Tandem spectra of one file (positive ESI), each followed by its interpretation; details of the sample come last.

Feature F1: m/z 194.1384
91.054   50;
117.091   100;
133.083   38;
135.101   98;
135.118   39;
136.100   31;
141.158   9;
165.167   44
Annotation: Ion formula probably C8H20NO4+. This scan alone may not settle the call. Estimated probability 0.75. It comes off at 1.0 min.

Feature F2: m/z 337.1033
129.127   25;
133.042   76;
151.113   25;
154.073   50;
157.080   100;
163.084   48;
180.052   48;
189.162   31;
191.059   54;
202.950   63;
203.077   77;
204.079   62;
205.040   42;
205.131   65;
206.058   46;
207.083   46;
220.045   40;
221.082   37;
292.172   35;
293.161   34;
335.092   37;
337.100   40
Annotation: Ion formula probably C18H18NaO5+. Another ion of the same compound would help confirm this. Much of the strong signal is not assigned to this ion. It comes off at 1.3 min.

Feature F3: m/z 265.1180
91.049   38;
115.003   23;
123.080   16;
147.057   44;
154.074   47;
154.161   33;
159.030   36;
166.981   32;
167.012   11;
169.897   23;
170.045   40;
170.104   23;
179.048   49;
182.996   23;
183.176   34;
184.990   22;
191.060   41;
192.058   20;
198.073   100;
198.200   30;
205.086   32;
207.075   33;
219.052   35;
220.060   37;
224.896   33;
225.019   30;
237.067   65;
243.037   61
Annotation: Losses from the precursor: C2H7N to 220.060. Low-mass fragments fit 115.003 C4H3O4+. No formula scored well. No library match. It comes off at 1.6 min.

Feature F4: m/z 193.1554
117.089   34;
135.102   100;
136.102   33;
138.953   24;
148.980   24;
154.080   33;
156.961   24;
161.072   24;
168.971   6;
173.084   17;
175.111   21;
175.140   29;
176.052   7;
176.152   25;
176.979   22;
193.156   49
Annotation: Ion formula probably C8H21N2O3+. Another ion of the same compound would help confirm this. Much of the strong signal is not assigned to this ion. It comes off at 1.6 min.

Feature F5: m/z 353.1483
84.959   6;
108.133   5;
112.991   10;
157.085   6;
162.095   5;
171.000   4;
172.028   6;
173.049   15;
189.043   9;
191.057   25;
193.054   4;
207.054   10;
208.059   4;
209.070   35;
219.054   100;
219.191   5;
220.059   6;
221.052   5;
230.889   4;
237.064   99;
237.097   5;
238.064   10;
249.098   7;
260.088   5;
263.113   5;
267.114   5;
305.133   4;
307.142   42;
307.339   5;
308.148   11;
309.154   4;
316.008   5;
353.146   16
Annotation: Losses from the precursor: CH2O2 to 307.142. Ranked ion formulas (unconfirmed): C12H25N4O6S+ (score 0.16, explains 87%). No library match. It comes off at 2.0 min.

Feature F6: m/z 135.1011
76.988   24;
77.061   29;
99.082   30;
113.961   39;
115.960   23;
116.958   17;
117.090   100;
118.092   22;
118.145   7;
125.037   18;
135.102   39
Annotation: Losses from the precursor: H2O to 117.090. Ion formula probably C6H15O3+. This scan alone may not settle the call. Estimated probability 0.76. It comes off at 2.0 min.

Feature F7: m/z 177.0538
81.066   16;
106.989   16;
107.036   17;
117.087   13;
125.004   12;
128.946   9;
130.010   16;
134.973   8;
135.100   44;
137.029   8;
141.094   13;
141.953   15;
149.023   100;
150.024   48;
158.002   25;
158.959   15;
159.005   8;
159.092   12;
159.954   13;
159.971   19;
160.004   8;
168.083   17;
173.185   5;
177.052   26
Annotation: Losses from the precursor: C2H4 to 149.023. Ion formula probably C10H9O3+. Possibly formed in the source. Much of the strong signal is not assigned to this ion. It comes off at 2.1 min.

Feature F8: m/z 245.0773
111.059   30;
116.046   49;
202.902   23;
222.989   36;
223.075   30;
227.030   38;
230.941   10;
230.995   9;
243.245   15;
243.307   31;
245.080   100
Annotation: Ion formula probably C12H14NaO4+. Another ion of the same compound would help confirm this. Much of the strong signal is not assigned to this ion. It comes off at 2.1 min.

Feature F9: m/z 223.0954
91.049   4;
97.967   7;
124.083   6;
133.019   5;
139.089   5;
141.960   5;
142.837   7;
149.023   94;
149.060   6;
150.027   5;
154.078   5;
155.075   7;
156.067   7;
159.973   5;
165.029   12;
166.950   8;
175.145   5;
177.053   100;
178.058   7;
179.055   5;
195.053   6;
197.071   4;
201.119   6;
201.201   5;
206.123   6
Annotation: Losses from the precursor: C2H6O to 177.053. Ion formula probably C12H15O4+. This scan alone may not settle the call. Estimated probability 0.83. It comes off at 2.1 min.
Chance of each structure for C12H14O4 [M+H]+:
- Diethyl phthalate, CCOC(=O)c1ccccc1C(=O)OCC, p=0.23
- something else, p=0.77

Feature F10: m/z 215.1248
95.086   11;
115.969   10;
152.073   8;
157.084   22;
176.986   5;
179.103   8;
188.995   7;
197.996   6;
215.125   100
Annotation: Losses from the precursor: 2 H2O to 179.103. No formula scored well. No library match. It comes off at 2.3 min.

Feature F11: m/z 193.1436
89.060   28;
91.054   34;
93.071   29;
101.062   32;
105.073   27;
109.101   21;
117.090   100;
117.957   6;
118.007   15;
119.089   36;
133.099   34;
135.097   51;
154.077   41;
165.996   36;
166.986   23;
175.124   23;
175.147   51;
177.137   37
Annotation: Low-mass fragments fit 89.060 C4H9O2+. No formula scored well. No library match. It comes off at 2.4 min.

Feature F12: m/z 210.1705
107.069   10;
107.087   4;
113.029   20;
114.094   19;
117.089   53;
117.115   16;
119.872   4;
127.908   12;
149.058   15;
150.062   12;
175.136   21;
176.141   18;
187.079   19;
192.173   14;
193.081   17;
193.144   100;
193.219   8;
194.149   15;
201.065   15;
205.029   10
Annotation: Losses from the precursor: NH3 to 193.144. Low-mass fragments fit 117.115 C4H13N4+. No formula scored well. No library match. It comes off at 2.4 min.

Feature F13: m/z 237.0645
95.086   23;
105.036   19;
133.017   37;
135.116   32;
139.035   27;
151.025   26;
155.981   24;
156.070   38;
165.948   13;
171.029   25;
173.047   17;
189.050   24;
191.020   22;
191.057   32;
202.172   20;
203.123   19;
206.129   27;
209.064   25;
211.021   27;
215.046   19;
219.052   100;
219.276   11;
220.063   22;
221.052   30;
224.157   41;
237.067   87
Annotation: Losses from the precursor: CH2O2 to 191.057, CH2O2 + H2O to 173.047. No formula scored well. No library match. It comes off at 2.5 min.

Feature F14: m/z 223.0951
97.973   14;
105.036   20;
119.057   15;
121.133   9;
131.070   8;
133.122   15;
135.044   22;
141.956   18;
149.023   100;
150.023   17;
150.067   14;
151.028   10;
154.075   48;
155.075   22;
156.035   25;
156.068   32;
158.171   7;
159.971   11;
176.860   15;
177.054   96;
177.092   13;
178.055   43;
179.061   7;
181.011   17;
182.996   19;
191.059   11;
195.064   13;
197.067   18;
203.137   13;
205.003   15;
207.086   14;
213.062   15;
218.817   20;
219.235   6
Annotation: Losses from the precursor: C2H4 to 195.064, C2H6O to 177.054. Ion formula probably C12H15O4+. Much of the strong signal is not assigned to this ion. It comes off at 2.5 min.

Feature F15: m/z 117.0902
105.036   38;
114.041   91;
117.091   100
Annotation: Ion formula probably C6H13O2+. Possibly formed in the source. It comes off at 2.5 min.

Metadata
Organism listed for the study: Homo sapiens
Acquired on: maXis
Preparation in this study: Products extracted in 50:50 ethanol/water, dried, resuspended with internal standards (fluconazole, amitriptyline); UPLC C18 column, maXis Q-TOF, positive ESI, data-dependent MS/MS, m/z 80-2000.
Method: UPLC-Q-TOF maXis positive mode
Material: personal beauty product
Study: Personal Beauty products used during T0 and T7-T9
